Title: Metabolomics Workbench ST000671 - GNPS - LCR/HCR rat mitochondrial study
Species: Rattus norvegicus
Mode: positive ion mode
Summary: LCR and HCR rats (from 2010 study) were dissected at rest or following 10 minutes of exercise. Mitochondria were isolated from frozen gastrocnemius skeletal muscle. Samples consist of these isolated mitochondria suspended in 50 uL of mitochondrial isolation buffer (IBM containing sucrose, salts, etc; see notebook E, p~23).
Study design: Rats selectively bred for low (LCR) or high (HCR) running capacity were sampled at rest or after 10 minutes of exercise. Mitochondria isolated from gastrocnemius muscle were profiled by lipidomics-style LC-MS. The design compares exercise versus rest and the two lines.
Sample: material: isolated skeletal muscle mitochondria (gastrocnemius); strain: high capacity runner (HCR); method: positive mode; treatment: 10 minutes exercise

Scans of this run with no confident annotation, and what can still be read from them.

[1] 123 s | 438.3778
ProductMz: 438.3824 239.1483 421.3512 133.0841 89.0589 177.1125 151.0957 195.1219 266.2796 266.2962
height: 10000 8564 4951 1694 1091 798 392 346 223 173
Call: Precursor loses NH3 to 421.3512. Small ions: 89.0589 C4H9O2+. No confident formula. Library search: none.

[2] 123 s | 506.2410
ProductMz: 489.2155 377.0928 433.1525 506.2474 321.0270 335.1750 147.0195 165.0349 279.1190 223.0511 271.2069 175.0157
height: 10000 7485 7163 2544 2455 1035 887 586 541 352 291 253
label: [C23H39O7P2+ (NH3 lost)] [C15H23O7P2+ (C8H19N lost)] [C19H31O7P2+ (C4H11N lost)] [C23H42NO7P2+ (precursor)] [C11H15O7P2+ (C12H27N lost)] - [C5H8O3P+] - - - - -
Call: Likely formula C23H38O7P2 ([M+NH4]+, ion C23H42NO7P2+).
Structure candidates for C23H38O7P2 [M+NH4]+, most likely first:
CC(C)(C)c1cc(C(C)(C)C)c(OP2OCC3(CO2)COP(=O)(O)OC3)c(C(C)(C)C)c1 (in silico) (18%)
other (82%)

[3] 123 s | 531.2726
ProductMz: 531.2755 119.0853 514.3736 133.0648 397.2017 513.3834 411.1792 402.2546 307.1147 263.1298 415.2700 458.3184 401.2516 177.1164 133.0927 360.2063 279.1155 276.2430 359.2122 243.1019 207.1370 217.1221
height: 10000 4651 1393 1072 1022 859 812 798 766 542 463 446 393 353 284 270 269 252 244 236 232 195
label: [C33H39O6+ (precursor)] [C9H11+] - [C9H9O+] [C24H29O5+ (C9H10O lost)] - [C24H27O6+ (C9H12 lost)] [C28H34O2+•] - - - - - - - - [C22H15+] - - [C15H15O3+] [C13H19O2+] [C14H17O2+]
Call: Ion formula probably C33H39O6+. Another ion of the same compound would help confirm this.

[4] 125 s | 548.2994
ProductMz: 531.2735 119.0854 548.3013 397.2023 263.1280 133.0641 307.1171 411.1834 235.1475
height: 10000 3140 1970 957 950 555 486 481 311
label: [C33H39O6+ (NH3 lost)] [C9H11+] [C33H42NO6+ (precursor)] - [C15H19O4+] [C9H9O+] [C16H19O6+] - -
Call: Likely formula C33H38O6 ([M+NH4]+, ion C33H42NO6+).

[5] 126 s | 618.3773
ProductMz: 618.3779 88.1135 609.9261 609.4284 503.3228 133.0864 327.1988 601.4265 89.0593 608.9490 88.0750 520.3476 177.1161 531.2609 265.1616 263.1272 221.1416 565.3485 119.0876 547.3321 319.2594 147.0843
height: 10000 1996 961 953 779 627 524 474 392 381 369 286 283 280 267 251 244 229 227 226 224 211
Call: Small ions: 133.0864 C6H13O3+, 89.0593 C4H9O2+, 88.0750 C4H10NO+. Commonly read as 133.0864 (polyethylene glycol unit), 89.0593 (polyethylene glycol unit), though other structures fit. No confident formula. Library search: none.

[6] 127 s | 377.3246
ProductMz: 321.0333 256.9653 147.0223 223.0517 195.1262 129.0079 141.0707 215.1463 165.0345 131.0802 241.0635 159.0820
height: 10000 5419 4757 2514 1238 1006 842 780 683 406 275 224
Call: Ion formula probably C21H45O5+.

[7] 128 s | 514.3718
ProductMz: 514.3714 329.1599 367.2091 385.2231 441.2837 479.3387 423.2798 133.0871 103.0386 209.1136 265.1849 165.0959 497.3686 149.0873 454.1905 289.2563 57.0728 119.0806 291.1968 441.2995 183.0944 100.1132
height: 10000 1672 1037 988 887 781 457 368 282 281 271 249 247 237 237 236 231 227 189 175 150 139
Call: Small ions: 119.0806 C4H11N2O2+, 103.0386 C4H7O3+. No confident formula. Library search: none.

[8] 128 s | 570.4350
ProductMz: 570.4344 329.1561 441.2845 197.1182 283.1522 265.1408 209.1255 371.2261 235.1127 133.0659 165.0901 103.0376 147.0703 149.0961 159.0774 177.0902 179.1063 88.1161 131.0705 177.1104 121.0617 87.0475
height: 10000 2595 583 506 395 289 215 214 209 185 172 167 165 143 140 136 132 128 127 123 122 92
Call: The ion is C32H60NO7+. Another ion of the same compound would help confirm this.

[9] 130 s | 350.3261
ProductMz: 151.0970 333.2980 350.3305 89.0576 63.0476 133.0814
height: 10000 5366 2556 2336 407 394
label: [C6H15O4+ (C13H29N lost)] [C19H41O4+ (NH3 lost)] - - - -
Call: Tentatively 2-[2-(2-tridecoxyethoxy)ethoxy]ethanol, CCCCCCCCCCCCCOCCOCCOCCO or a related isomer (C19H40O4, [M+NH4]+).
Structure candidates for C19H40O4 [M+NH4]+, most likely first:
2-[2-(2-tridecoxyethoxy)ethoxy]ethanol, CCCCCCCCCCCCCOCCOCCOCCO (51%)
other (49%)

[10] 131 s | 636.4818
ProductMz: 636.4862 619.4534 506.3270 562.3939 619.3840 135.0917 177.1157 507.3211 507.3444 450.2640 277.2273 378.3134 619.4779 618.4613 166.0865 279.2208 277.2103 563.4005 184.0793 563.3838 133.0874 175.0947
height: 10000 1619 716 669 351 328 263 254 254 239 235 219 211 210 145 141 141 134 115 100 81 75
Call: Precursor loses NH3 to 619.4534. Small ions: 135.0917 C8H11N2+. No confident formula. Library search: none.

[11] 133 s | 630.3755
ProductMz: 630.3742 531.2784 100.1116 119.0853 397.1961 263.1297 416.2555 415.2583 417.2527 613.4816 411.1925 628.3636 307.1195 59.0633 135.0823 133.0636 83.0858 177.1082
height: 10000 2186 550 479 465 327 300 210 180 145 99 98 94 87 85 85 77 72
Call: Small ions: 119.0853 C9H11+, 100.1116 C6H14N+. No confident formula. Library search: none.

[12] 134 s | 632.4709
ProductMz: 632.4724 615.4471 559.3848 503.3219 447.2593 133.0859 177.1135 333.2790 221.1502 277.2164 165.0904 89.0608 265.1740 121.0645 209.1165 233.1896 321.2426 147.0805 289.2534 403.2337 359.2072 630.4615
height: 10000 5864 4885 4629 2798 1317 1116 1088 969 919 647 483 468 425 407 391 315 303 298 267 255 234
label: [C34H66NO9+ (precursor)] [C34H63O9+ (NH3 lost)] [C30H55O9+ (C4H11N lost)] [C26H47O9+ (C8H19N lost)] [C22H39O9+ (C12H27N lost)] - - [C22H37O2+] - [C18H29O2+] [C10H13O2+] - - [C8H9O+] [C12H17O3+] [C16H25O+] [C20H33O3+] [C10H11O+] [C20H33O+] [C20H35O8+] [C18H31O7+] -
Call: Ion formula probably C34H66NO9+.
Structure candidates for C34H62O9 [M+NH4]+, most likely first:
CC(C)(C)CC(C)(C)c1ccc(OCCOCCOCCOCCOCCOCCOCCOCCO)c(C(C)(C)C)c1 (in silico) (10%)
CC(C)(C)c1ccc(OCCOCCOCCOCCOCCOCCOCCOCCO)c(C(C)(C)C)c1C(C)(C)C (7%)
CC(C)(C)c1cc(C(C)(C)C)c(OCCOCCOCCOCCOCCOCCOCCOCCO)c(C(C)(C)C)c1 (in silico) (3%)
other (80%)

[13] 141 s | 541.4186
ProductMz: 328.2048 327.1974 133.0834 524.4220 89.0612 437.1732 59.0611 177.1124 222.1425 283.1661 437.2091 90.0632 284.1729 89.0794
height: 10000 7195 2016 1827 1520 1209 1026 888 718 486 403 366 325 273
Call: Ion formula probably C30H57N2O6+. Another ion of the same compound would help confirm this.

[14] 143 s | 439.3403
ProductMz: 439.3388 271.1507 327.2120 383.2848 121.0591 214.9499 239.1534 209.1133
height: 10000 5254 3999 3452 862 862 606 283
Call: Ion formula probably C26H47O5+. A better scan would help confirm this. Much of the strong signal is not assigned to this ion.

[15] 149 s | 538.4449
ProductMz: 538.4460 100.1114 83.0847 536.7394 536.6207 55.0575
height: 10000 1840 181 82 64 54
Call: Small ions: 100.1114 C6H14N+, 83.0847 C6H11+. Candidate ion formulas, none certain: C32H60NO5+, score 0.68. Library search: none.

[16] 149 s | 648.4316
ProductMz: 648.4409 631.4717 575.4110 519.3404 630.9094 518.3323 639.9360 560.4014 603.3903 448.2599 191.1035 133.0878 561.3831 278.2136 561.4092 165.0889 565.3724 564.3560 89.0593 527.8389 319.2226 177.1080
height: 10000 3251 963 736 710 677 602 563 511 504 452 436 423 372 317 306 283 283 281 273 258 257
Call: Small ions: 89.0593 C4H9O2+. No confident formula. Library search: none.

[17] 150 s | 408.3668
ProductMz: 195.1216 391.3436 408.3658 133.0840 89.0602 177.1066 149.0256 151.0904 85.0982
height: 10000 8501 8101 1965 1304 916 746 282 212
label: [C8H19O5+] - [C22H50NO5+ (precursor)] - - - - - -
Call: Tentatively 2-[2-[2-(2-tetradecoxyethoxy)ethoxy]ethoxy]ethanol, CCCCCCCCCCCCCCOCCOCCOCCOCCO or a related isomer (C22H46O5, [M+NH4]+). A better scan would help confirm this.
Structure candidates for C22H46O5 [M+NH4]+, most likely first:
2-[2-[2-(2-tetradecoxyethoxy)ethoxy]ethoxy]ethanol, CCCCCCCCCCCCCCOCCOCCOCCOCCO (54%)
other (46%)

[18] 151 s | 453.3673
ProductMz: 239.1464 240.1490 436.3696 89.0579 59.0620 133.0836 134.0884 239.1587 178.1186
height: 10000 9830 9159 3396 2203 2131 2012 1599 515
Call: The ion is C26H49N2O4+. Another ion of the same compound would help confirm this.

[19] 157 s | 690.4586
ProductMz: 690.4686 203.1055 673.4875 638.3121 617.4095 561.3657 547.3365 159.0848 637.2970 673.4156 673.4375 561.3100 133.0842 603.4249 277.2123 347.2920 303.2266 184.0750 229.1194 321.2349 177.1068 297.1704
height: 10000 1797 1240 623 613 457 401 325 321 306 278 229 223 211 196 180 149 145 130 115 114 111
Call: No confident formula. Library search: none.

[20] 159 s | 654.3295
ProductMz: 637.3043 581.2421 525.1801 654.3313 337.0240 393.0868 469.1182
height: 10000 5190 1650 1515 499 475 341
label: [C33H51O8P2+ (NH3 lost)] [C29H43O8P2+ (C4H11N lost)] [C25H35O8P2+ (C8H19N lost)] [C33H54NO8P2+ (precursor)] - [C15H23O8P2+] -
Call: [M+NH4]+ of C33H50O8P2; best candidate, uncertain: CC(C)(C)c1ccc(OP2(=O)OCC3(CO2)COP(=O)(Oc2ccc(C(C)(C)C)cc2C(C)(C)C)OC3)c(C(C)(C)C)c1.
Structure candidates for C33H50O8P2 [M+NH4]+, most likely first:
CC(C)(C)c1ccc(OP2(=O)OCC3(CO2)COP(=O)(Oc2ccc(C(C)(C)C)cc2C(C)(C)C)OC3)c(C(C)(C)C)c1 (63%)
other (37%)

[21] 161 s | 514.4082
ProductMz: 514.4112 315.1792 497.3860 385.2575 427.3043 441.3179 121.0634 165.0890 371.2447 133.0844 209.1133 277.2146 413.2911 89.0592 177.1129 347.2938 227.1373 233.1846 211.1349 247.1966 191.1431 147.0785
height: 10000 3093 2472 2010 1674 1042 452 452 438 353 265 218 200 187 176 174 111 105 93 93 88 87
label: [C29H56NO6+ (precursor)] [C16H27O6+ (C13H29N lost)] - [C21H37O6+ (C8H19N lost)] [C24H43O6+ (C5H13N lost)] [C25H45O6+ (C4H11N lost)] - - - - - [C18H29O2+] [C23H41O6+ (C6H15N lost)] - - - - - - - - -
Call: Likely formula C29H52O6 ([M+NH4]+, ion C29H56NO6+).

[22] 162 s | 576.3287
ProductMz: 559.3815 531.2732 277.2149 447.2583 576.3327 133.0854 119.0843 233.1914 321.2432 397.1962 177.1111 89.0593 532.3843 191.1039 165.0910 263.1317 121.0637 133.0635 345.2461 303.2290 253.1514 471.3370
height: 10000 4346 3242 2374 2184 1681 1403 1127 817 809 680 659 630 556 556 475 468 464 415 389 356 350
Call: Precursor loses C2H7N to 531.2732. Small ions: 89.0593 C4H9O2+. No confident formula. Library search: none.
